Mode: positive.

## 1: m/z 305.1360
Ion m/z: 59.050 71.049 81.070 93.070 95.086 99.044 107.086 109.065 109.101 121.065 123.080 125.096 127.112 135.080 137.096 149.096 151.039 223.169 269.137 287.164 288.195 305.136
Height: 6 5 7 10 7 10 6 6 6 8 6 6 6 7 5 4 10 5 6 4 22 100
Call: Likely formula C15H22O5 ([M+Na]+, ion C15H22NaO5+). Estimated probability 0.94. Observed at 147 s.
Peak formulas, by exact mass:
- 59.050 C3H7O+
- 71.049 C4H7O+
- 81.070 C6H9+
- 93.070 C7H9+
- 95.086 C7H11+
- 99.044 C5H7O2+
- 107.086 C8H11+
- 109.065 C7H9O+
- 109.101 C8H13+
- 121.065 C8H9O+
- 127.112 C8H15O+
- 135.080 C9H11O+
- 137.096 C9H13O+
- 149.096 C10H13O+
- 151.039 C8H7O3+
- 305.136 C15H22NaO5+ precursor

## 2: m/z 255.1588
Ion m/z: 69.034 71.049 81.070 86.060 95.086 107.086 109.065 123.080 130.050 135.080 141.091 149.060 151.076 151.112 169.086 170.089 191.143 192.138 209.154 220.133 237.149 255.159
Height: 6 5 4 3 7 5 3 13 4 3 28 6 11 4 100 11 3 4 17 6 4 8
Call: Likely formula C14H22O4 ([M+H]+, ion C14H23O4+). Estimated probability 0.90. Observed at 151 s.
Peak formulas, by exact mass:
- 69.034 C4H5O+
- 71.049 C4H7O+
- 95.086 C7H11+
- 107.086 C8H11+
- 141.091 C8H13O2+
- 151.076 C9H11O2+
- 169.086 C9H13O3+ (loss of C5H10O)
- 209.154 C13H21O2+ (loss of CH2O2)
- 255.159 C14H23O4+ precursor

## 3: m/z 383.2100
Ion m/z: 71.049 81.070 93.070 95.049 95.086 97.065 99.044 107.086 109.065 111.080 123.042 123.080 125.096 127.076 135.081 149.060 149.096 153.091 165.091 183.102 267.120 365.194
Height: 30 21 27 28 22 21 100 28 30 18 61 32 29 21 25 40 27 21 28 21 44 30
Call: Small ions: 107.086 C8H11+, 95.086 C7H11+, 93.070 C7H9+, 81.070 C6H9+. Observed at 147 s.

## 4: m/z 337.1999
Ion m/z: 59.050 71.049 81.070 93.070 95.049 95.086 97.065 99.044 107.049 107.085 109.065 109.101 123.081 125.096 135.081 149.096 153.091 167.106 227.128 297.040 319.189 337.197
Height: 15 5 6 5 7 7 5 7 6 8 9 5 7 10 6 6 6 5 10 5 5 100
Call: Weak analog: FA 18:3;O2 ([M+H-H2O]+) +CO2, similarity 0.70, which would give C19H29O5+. Tentative formulas, best first: C19H29O5+ (96% of fragment height). Under C19H29O5+: main product ions: 319.189 C19H27O4+, 227.128 C12H19O4+, 167.106 C10H15O2+, 153.091 C9H13O2+, 149.096 C10H13O+, 135.081 C9H11O+, 109.101 C8H13+, 109.065 C7H9O+, 107.085 C8H11+, 107.049 C7H7O+, 99.044 C5H7O2+, 97.065 C6H9O+, 95.086 C7H11+, 95.049 C6H7O+, 93.070 C7H9+, 81.070 C6H9+, 71.049 C4H7O+, 59.050 C3H7O+. Mass differences fit H2O to 319.189. Observed at 150 s.

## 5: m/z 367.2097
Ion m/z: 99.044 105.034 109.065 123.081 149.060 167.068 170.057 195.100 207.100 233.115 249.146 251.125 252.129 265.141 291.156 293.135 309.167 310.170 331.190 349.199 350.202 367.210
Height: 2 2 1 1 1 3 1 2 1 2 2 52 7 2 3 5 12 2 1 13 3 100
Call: Likely formula C18H32O6 ([M+Na]+, ion C18H32NaO6+). Estimated probability 0.85. Observed at 144 s.
Peak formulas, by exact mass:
- 99.044 C5H7O2+
- 167.068 C7H12NaO3+
- 249.146 C13H22NaO3+
- 251.125 C12H20NaO4+
- 265.141 C13H22NaO4+
- 291.156 C15H24NaO4+ (loss of C3H8O2)
- 293.135 C14H22NaO5+ (loss of C4H10O)
- 309.167 C15H26NaO5+ (loss of C3H6O)
- 349.199 C18H30NaO5+ (loss of H2O)
- 367.210 C18H32NaO6+ precursor

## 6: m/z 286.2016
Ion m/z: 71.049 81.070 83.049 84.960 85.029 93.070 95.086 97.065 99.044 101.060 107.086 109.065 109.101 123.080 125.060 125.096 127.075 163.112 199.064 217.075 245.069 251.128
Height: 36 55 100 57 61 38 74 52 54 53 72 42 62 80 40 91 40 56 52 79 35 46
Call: Likely formula C15H24O4 ([M+NH4]+, ion C15H28NO4+). Estimated probability 0.85. Observed at 146 s.
Peak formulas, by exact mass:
- 71.049 C4H7O+
- 81.070 C6H9+
- 83.049 C5H7O+
- 85.029 C4H5O2+
- 93.070 C7H9+
- 95.086 C7H11+
- 97.065 C6H9O+
- 99.044 C5H7O2+
- 101.060 C5H9O2+
- 107.086 C8H11+
- 109.065 C7H9O+
- 109.101 C8H13+
- 125.060 C7H9O2+
- 127.075 C7H11O2+

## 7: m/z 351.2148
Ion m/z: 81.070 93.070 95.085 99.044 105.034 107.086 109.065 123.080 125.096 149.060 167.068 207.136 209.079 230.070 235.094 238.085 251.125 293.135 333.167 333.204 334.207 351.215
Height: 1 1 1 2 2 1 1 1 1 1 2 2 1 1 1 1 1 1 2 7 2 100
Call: Likely formula C18H32O5 ([M+Na]+, ion C18H32NaO5+). Estimated probability 0.72. Observed at 144 s.
Peak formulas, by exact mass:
- 81.070 C6H9+
- 93.070 C7H9+
- 95.085 C7H11+
- 99.044 C5H7O2+
- 105.034 C7H5O+
- 107.086 C8H11+
- 109.065 C7H9O+
- 149.060 C9H9O2+
- 167.068 C7H12NaO3+
- 207.136 C11H20NaO2+
- 209.079 C9H14NaO4+
- 235.094 C11H16NaO4+
- 251.125 C12H20NaO4+
- 293.135 C14H22NaO5+ (loss of C4H10)
- 333.204 C18H30NaO4+ (loss of H2O)
- 351.215 C18H32NaO5+ precursor

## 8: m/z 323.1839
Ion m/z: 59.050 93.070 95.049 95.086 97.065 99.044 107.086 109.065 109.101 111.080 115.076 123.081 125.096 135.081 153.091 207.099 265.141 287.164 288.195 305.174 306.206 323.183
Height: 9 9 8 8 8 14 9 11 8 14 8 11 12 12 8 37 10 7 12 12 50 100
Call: Ion formula C18H27O5+; adduct and structure open. This scan alone may not settle the call. Estimated probability 0.94. Observed at 145 s.
Peak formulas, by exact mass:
- 59.050 C3H7O+
- 93.070 C7H9+
- 95.049 C6H7O+
- 95.086 C7H11+
- 97.065 C6H9O+
- 99.044 C5H7O2+
- 107.086 C8H11+
- 109.065 C7H9O+
- 109.101 C8H13+
- 111.080 C7H11O+
- 115.076 C6H11O2+
- 135.081 C9H11O+
- 153.091 C9H13O2+
- 287.164 C18H23O3+ (loss of 2 H2O)
- 305.174 C18H25O4+ (loss of H2O)
- 323.183 C18H27O5+ precursor

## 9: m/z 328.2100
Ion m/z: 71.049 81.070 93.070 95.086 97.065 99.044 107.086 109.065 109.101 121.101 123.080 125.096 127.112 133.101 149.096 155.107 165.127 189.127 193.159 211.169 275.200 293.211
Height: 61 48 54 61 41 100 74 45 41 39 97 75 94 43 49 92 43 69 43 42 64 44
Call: Tentative composition C17H30NO5+. Another ion of the same compound would help confirm this. Estimated probability 0.62. Observed at 151 s.
Peak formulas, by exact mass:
- 71.049 C4H7O+
- 81.070 C6H9+
- 93.070 C7H9+
- 95.086 C7H11+
- 97.065 C6H9O+
- 99.044 C5H7O2+
- 107.086 C8H11+
- 109.065 C7H9O+
- 109.101 C8H13+
- 121.101 C9H13+
- 127.112 C8H15O+
- 133.101 C10H13+
- 149.096 C10H13O+
- 155.107 C9H15O2+
- 165.127 C11H17O+
- 193.159 C13H21O+
- 211.169 C13H23O2+

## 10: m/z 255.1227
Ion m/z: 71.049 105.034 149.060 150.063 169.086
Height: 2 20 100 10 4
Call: Likely 2-[2-(2-hydroxyethoxy)ethoxy]ethyl benzoate, O=C(OCCOCCOCCO)c1ccccc1 (C13H18O5, [M+H]+). Likely class: Benzene and substituted derivatives. Estimated probability 0.79. Observed at 149 s.
Candidates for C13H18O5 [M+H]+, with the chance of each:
- 2-[2-(2-hydroxyethoxy)ethoxy]ethyl benzoate, O=C(OCCOCCOCCO)c1ccccc1 79%
- something else 21%
Peak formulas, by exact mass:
- 105.034 C7H5O+ benzoyl
- 149.060 C9H9O2+ (piece *CCOC(=O)c1ccccc1)
- 169.086 C9H13O3+ (loss of C4H6O2)

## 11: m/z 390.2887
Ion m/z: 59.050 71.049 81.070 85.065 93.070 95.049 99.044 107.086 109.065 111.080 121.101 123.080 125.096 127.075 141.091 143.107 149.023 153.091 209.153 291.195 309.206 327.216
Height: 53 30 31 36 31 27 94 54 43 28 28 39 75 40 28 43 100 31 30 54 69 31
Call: Small ions: 121.101 C9H13+, 107.086 C8H11+, 93.070 C7H9+, 81.070 C6H9+, 59.050 C3H7O+. Observed at 146 s.

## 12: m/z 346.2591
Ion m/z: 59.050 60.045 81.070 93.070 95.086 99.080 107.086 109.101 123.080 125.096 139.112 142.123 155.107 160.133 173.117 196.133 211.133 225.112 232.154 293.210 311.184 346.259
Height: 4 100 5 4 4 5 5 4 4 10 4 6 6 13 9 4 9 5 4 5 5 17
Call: Tentative composition C18H36NO5+. This scan alone may not settle the call. Estimated probability 0.73. Observed at 151 s.
Peak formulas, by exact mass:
- 81.070 C6H9+
- 93.070 C7H9+
- 95.086 C7H11+
- 99.080 C6H11O+
- 107.086 C8H11+
- 109.101 C8H13+
- 155.107 C9H15O2+
- 160.133 C8H18NO2+
- 173.117 C9H17O3+
- 293.210 C18H29O3+ (loss of 2 H2O + NH3)
- 346.259 C18H36NO5+ precursor

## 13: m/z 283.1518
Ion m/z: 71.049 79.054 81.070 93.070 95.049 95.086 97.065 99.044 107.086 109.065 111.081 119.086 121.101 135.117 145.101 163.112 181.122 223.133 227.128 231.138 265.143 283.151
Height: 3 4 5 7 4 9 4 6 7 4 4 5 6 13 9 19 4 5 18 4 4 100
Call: Tentative formulas, best first: C15H23O5+ (100% of fragment height). Under C15H23O5+: fragments: 265.143 C15H21O4+, 227.128 C12H19O4+, 223.133 C13H19O3+, 181.122 C11H17O2+, 163.112 C11H15O+, 145.101 C11H13+, 135.117 C10H15+, 121.101 C9H13+, 119.086 C9H11+, 111.081 C7H11O+, 109.065 C7H9O+, 107.086 C8H11+, 99.044 C5H7O2+, 97.065 C6H9O+, 95.086 C7H11+, 95.049 C6H7O+, 93.070 C7H9+, 81.070 C6H9+, 79.054 C6H7+, 71.049 C4H7O+. Observed at 145 s.

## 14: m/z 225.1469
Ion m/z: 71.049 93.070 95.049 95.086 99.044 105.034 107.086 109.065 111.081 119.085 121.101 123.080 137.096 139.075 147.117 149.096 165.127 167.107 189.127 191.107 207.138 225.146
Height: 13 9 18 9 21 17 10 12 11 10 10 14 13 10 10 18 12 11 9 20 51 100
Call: Small ions: 147.117 C11H15+, 121.101 C9H13+, 119.085 C9H11+, 107.086 C8H11+, 95.086 C7H11+, 93.070 C7H9+. Observed at 142 s.

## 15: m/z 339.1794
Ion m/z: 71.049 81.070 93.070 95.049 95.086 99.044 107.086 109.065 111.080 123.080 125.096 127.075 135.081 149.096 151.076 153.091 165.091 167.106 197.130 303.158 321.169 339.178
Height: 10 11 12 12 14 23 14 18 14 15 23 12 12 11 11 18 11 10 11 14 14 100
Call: Ion formula C18H27O6+; adduct and structure open. This scan alone may not settle the call. Estimated probability 0.94. Observed at 146 s.
Peak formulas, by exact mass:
- 71.049 C4H7O+
- 81.070 C6H9+
- 93.070 C7H9+
- 95.049 C6H7O+
- 95.086 C7H11+
- 99.044 C5H7O2+
- 107.086 C8H11+
- 109.065 C7H9O+
- 111.080 C7H11O+
- 127.075 C7H11O2+
- 135.081 C9H11O+
- 149.096 C10H13O+
- 151.076 C9H11O2+
- 153.091 C9H13O2+
- 165.091 C10H13O2+
- 167.106 C10H15O2+
- 303.158 C18H23O4+ (loss of 2 H2O)
- 321.169 C18H25O5+ (loss of H2O)
- 339.178 C18H27O6+ precursor

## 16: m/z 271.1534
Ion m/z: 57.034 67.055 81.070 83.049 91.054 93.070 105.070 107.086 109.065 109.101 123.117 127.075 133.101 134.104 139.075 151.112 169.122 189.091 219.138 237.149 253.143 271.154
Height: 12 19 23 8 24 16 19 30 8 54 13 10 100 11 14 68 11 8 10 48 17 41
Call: Tentative composition C14H23O5+. This scan alone may not settle the call. Estimated probability 0.71. Observed at 152 s.
Peak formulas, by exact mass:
- 57.034 C3H5O+
- 67.055 C5H7+
- 81.070 C6H9+
- 83.049 C5H7O+
- 91.054 C7H7+
- 93.070 C7H9+
- 105.070 C8H9+
- 107.086 C8H11+
- 109.065 C7H9O+
- 109.101 C8H13+
- 123.117 C9H15+
- 127.075 C7H11O2+
- 133.101 C10H13+
- 139.075 C8H11O2+
- 151.112 C10H15O+
- 169.122 C10H17O2+
- 189.091 C12H13O2+ (loss of C2H10O3)
- 253.143 C14H21O4+ (loss of H2O)
- 271.154 C14H23O5+ precursor

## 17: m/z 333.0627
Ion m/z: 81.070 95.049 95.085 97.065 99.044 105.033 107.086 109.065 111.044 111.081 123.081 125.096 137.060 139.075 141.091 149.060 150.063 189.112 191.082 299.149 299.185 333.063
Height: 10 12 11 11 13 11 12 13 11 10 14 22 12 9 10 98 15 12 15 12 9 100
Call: [M+Na]+ of C12H14N4O4S; best candidate, uncertain: Sulfadimethoxine, COc1cc(NS(=O)(=O)c2ccc(N)cc2)nc(OC)n1. Likely class: Benzene and substituted derivatives. Another ion of the same compound would help confirm this. Estimated probability 0.54. Observed at 151 s.
Peak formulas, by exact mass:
- 81.070 C6H9+
- 95.049 C6H7O+
- 95.085 C7H11+
- 97.065 C6H9O+
- 99.044 C5H7O2+
- 105.033 C7H5O+
- 107.086 C8H11+
- 109.065 C7H9O+
- 111.044 C6H7O2+
- 111.081 C7H11O+
- 137.060 C8H9O2+
- 139.075 C8H11O2+
- 141.091 C8H13O2+
- 149.060 C9H9O2+
- 191.082 C10H11N2O2+
- 333.063 C12H14N4NaO4S+ precursor

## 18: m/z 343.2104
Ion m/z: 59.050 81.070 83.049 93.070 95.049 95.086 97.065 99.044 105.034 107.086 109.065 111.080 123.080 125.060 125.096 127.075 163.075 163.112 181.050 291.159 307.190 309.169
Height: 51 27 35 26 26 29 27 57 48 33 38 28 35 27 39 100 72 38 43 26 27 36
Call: Tentative composition C18H31O6+. Estimated probability 0.78. Observed at 150 s.
Peak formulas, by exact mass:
- 59.050 C3H7O+
- 81.070 C6H9+
- 83.049 C5H7O+
- 93.070 C7H9+
- 95.049 C6H7O+
- 95.086 C7H11+
- 97.065 C6H9O+
- 99.044 C5H7O2+
- 105.034 C7H5O+
- 107.086 C8H11+
- 109.065 C7H9O+
- 111.080 C7H11O+
- 125.060 C7H9O2+
- 127.075 C7H11O2+
- 163.075 C10H11O2+
- 163.112 C11H15O+
- 181.050 C9H9O4+
- 291.159 C17H23O4+ (loss of CH8O2)
- 307.190 C18H27O4+ (loss of 2 H2O)
- 309.169 C17H25O5+ (loss of CH6O)

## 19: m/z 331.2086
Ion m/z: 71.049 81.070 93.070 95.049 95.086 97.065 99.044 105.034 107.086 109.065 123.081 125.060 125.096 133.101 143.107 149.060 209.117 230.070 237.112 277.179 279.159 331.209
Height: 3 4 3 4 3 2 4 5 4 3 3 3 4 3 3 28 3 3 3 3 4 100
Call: Likely formula C15H32O6 ([M+Na]+, ion C15H32NaO6+). Likely class: Organooxygen compounds. Another ion of the same compound would help confirm this. Estimated probability 0.88. Observed at 143 s.
Peak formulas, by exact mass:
- 71.049 C4H7O+
- 81.070 C6H9+
- 93.070 C7H9+
- 95.049 C6H7O+
- 95.086 C7H11+
- 97.065 C6H9O+
- 99.044 C5H7O2+
- 105.034 C7H5O+
- 107.086 C8H11+
- 109.065 C7H9O+
- 125.060 C7H9O2+
- 133.101 C10H13+
- 143.107 C8H15O2+
- 331.209 C15H32NaO6+ precursor

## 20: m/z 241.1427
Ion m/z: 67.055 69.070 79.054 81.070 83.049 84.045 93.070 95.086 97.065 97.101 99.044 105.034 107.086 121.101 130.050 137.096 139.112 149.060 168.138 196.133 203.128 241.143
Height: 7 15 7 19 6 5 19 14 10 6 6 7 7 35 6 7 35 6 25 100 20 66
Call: Tentative composition C13H21O4+. Estimated probability 0.87. Observed at 143 s.
Candidates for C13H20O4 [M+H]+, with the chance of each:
- bis(prop-2-enyl) heptanedioate, C=CCOC(=O)CCCCCC(=O)OCC=C 4%
- C#CCOC(=O)CCCCCCCCC(=O)O (in silico) 3%
- 9-acetyloxynona-2,7-dienyl acetate, CC(=O)OCC=CCCCC=CCOC(C)=O 3%
- something else 90%
Peak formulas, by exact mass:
- 67.055 C5H7+
- 69.070 C5H9+
- 79.054 C6H7+
- 81.070 C6H9+
- 83.049 C5H7O+
- 93.070 C7H9+
- 95.086 C7H11+
- 97.065 C6H9O+
- 97.101 C7H13+
- 99.044 C5H7O2+
- 105.034 C7H5O+
- 107.086 C8H11+
- 121.101 C9H13+
- 137.096 C9H13O+
- 139.112 C9H15O+
- 203.128 C10H19O4+ (loss of C3H2)
- 241.143 C13H21O4+ precursor

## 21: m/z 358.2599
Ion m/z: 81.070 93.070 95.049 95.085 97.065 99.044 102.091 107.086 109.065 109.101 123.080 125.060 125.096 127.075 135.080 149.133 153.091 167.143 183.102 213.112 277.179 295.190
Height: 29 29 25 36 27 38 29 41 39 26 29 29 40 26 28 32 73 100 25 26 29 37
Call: Tentative composition C19H36NO5+. Estimated probability 0.81. Observed at 147 s.
Peak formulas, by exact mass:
- 81.070 C6H9+
- 93.070 C7H9+
- 95.049 C6H7O+
- 95.085 C7H11+
- 97.065 C6H9O+
- 99.044 C5H7O2+
- 107.086 C8H11+
- 109.065 C7H9O+
- 109.101 C8H13+
- 125.060 C7H9O2+
- 127.075 C7H11O2+
- 135.080 C9H11O+
- 149.133 C11H17+
- 153.091 C9H13O2+
- 167.143 C11H19O+
- 183.102 C10H15O3+
- 213.112 C11H17O4+
- 277.179 C17H25O3+ (loss of C2H11NO2)
- 295.190 C17H27O4+ (loss of C2H9NO)

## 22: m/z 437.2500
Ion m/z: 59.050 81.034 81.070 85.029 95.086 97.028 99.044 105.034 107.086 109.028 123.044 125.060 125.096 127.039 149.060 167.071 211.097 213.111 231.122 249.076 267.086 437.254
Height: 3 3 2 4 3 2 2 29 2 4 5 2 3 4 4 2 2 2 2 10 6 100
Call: Tentative formulas, best first: C24H37O7+ (100% of fragment height). Small ions: 107.086 C8H11+, 95.086 C7H11+, 85.029 C4H5O2+, 81.070 C6H9+, 59.050 C3H7O+. Observed at 144 s.

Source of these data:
Species: Homo sapiens
Acquired on: Q Exactive
Extract: ethanol-water (9:1)
Method: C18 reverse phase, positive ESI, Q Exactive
Time: day 7
Material: oral cavity swab
